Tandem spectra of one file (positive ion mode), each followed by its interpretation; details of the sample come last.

dict(spectrum_id=1, precursor_charge="1+", collision_energy=30, parent_mz=157.0863, msms=[(116.1437,0.209),(99.0444,0.261,"C5H7O2+"),(97.0655,1.000,"C6H9O+"),(92.1047,0.204),(62.9826,0.253)])
Interpretation: Ion formula probably C8H13O3+. This scan alone may not settle the call. (p = 0.87) The spectrum may be mixed. Observed at 4.9 min.
Possible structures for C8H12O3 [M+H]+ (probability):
  0.21 methyl 2-methyl-3,4-dihydropyran-2-carboxylate, COC(=O)C1(C)CCC=CO1
  0.79 not listed

dict(spectrum_id=2, collision_energy=30, parent_mz=277.1761, msms=[(277.1758,0.979,"precursor"),(174.1125,1.000,"C8H16NO3+"),(157.0489,0.090),(146.1541,0.352,"C8H20NO+"),(132.1384,0.259,"C7H18NO+"),(130.0869,0.540,"C6H12NO2+"),(114.9546,0.087),(112.0764,0.134,"C6H10NO+"),(100.0761,0.542,"C5H10NO+"),(57.9336,0.071)])
Interpretation: Likely formula C12H24N2O5 ([M+H]+, ion C12H25N2O5+). (p = 0.75). Observed at 4.9 min.

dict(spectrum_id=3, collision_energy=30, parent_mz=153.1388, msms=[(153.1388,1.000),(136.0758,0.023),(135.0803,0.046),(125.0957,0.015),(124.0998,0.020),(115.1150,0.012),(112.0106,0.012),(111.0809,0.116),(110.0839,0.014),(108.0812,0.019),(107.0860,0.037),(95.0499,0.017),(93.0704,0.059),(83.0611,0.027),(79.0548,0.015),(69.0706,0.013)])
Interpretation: Ion formula probably C9H17N2+. Observed at 4.9 min.

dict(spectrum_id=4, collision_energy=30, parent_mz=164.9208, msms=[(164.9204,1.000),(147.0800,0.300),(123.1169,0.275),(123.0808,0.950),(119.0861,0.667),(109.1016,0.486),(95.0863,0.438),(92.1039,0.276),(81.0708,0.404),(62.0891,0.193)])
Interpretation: Unknown. Observed at 4.9 min.

dict(spectrum_id=5, precursor_charge="1+", collision_energy=30, parent_mz=359.3160, msms=[(341.3043,0.453),(220.7875,0.143),(192.1629,0.160),(179.9913,0.158),(109.1015,0.279,"C8H13+"),(97.1018,0.441,"C7H13+"),(95.0864,0.537,"C7H11+"),(91.0549,1.000,"C7H7+"),(85.1017,0.385,"C6H13+"),(83.9218,0.116),(83.0862,0.191,"C6H11+"),(81.0893,0.127),(81.0706,0.319,"C6H9+"),(71.0864,0.529,"C5H11+"),(59.0613,0.314),(57.0708,0.633,"C4H9+")])
Interpretation: Likely the lipid MG 18:0 (C21H42O4, [M+H]+). (p = 0.73). Observed at 4.9 min.

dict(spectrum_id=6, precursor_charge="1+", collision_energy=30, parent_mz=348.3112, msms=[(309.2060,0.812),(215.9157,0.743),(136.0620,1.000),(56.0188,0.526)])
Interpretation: Ion formula C19H42NO4+; adduct and structure open. Another ion of the same compound would help confirm this. Some main peaks are unassigned, so the spectrum may be mixed. The spectrum may be mixed. Observed at 4.9 min.

dict(spectrum_id=7, precursor_charge="1+", collision_energy=30, parent_mz=224.1284, msms=[(224.1279,1.000,"precursor"),(206.1186,0.857,"C12H16NO2+"),(188.1071,0.633,"C12H14NO+"),(152.9965,0.427),(62.9123,0.339)])
Interpretation: Ion formula probably C12H18NO3+. This scan alone may not settle the call. (p = 0.86). Observed at 4.9 min.

dict(spectrum_id=8, precursor_charge="1+", collision_energy=30, parent_mz=141.0912, msms=[(123.0804,0.359,"C8H11O+"),(105.0035,0.210),(99.0809,0.325,"C6H11O+"),(97.0656,0.307,"C6H9O+"),(96.9849,0.208),(95.0861,0.747,"C7H11+"),(92.1011,0.322),(81.0703,0.361,"C6H9+"),(72.0816,0.383),(67.0548,0.296,"C5H7+"),(58.0661,1.000),(55.0550,0.179,"C4H7+")])
Interpretation: Likely formula C8H12O2 ([M+H]+, ion C8H13O2+). (p = 0.91) The spectrum may be mixed. Observed at 4.9 min.
Possible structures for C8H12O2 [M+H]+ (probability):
  0.06 2,4-hexadienyl acetate, CC=CC=CCOC(C)=O
  0.05 pent-2-enyl prop-2-enoate, C=CC(=O)OCC=CCC
  0.03 3-methylbut-2-enyl prop-2-enoate, C=CC(=O)OCC=C(C)C
  0.86 not listed

dict(spectrum_id=9, collision_energy=30, parent_mz=359.1493, msms=[(341.3061,0.248),(332.8205,0.103),(257.7309,0.101),(132.0657,0.099),(123.1171,0.161,"C9H15+"),(109.1019,0.296,"C8H13+"),(99.1161,0.083),(97.1017,0.161,"C7H13+"),(95.0860,0.573,"C7H11+"),(92.1045,0.143),(91.0549,1.000,"C7H7+"),(85.1019,0.344,"C6H13+"),(83.0864,0.237,"C6H11+"),(81.0706,0.321,"C6H9+"),(71.0864,0.626,"C5H11+"),(69.0708,0.113,"C5H9+"),(67.0551,0.113,"C5H7+"),(59.0614,0.132),(57.0709,0.613,"C4H9+")])
Interpretation: Ion formula probably C20H23O6+. Another ion of the same compound would help confirm this. (p = 0.69) The spectrum may be mixed. Observed at 4.9 min.

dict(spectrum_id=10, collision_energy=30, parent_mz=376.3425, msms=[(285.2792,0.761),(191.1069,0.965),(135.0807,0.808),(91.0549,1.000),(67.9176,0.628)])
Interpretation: Ion formula probably C21H46NO4+. The spectrum may be mixed. Observed at 5.0 min.

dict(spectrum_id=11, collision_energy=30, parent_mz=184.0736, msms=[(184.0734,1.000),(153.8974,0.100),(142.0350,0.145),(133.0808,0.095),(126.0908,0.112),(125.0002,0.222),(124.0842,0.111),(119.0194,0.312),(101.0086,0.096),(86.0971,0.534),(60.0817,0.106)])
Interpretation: Ion formula C5H15NO4P+; adduct and structure open. The spectrum may be mixed. Observed at 5.0 min.

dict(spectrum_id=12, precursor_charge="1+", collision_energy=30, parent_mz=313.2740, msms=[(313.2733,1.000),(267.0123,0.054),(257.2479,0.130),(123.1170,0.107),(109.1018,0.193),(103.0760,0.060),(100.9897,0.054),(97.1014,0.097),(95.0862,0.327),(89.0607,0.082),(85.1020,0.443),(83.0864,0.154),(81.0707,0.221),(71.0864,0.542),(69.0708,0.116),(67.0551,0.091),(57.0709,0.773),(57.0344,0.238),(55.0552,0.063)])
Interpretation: Small ions: 123.1170 C9H15+, 109.1018 C8H13+, 103.0760 C5H11O2+, 97.1014 C7H13+, 95.0862 C7H11+, 89.0607 C4H9O2+, 85.1020 C6H13+, 83.0864 C6H11+, 81.0707 C6H9+, 71.0864 C5H11+, 69.0708 C5H9+, 67.0551 C5H7+, 57.0344 C3H5O+, 55.0552 C4H7+. Observed at 5.0 min.

dict(spectrum_id=13, precursor_charge="1+", collision_energy=30, parent_mz=354.2853, msms=[(103.0760,1.000,"C5H11O2+"),(93.1078,0.102),(92.1059,0.117),(87.0450,0.141,"C4H7O2+"),(59.0500,0.264,"C3H7O+")])
Interpretation: Ion formula probably C17H40NO6+. (p = 0.50). Observed at 5.0 min.

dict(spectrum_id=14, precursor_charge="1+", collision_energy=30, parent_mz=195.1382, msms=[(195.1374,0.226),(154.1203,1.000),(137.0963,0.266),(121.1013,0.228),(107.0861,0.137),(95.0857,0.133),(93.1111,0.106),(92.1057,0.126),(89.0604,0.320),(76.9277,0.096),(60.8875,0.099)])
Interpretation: Likely formula C12H18O2 ([M+H]+, ion C12H19O2+). The spectrum may be mixed. Observed at 5.0 min.

dict(spectrum_id=15, precursor_charge="1+", collision_energy=30, parent_mz=223.0969, msms=[(197.2370,0.114),(154.8887,0.126),(149.0235,1.000,"C8H5O3+"),(62.9502,0.091)])
Interpretation: [M+H]+ of C12H14O4; a weak lead is Diethyl phthalate, CCOC(=O)c1ccccc1C(=O)OCC or something close to it. (p = 0.52) The spectrum may be mixed. Observed at 5.0 min.
Possible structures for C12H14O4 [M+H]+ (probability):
  0.48 Diethyl phthalate, CCOC(=O)c1ccccc1C(=O)OCC
  0.27 Monobutyl phthalate, CCCCOC(=O)c1ccccc1C(=O)O
  0.25 not listed

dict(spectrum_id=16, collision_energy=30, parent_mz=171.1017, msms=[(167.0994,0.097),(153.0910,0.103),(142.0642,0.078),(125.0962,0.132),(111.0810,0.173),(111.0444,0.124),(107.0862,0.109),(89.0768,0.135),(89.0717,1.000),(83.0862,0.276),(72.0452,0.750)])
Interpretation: Ion formula C9H15O3+; adduct and structure open. Another ion of the same compound would help confirm this. The spectrum may be mixed. Observed at 5.0 min.

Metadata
Organism or sample type: Homo sapiens
MS platform: Thermo Q Exactive Orbitrap
This injection: strain: A375; material: melanoma cells; extract: methanol; method: positive ion mode, C18 reversed phase; chromatography: Reversed phase; Phenomenex Kinetex C18 (30 x 2.1mm,1.7 um)
Data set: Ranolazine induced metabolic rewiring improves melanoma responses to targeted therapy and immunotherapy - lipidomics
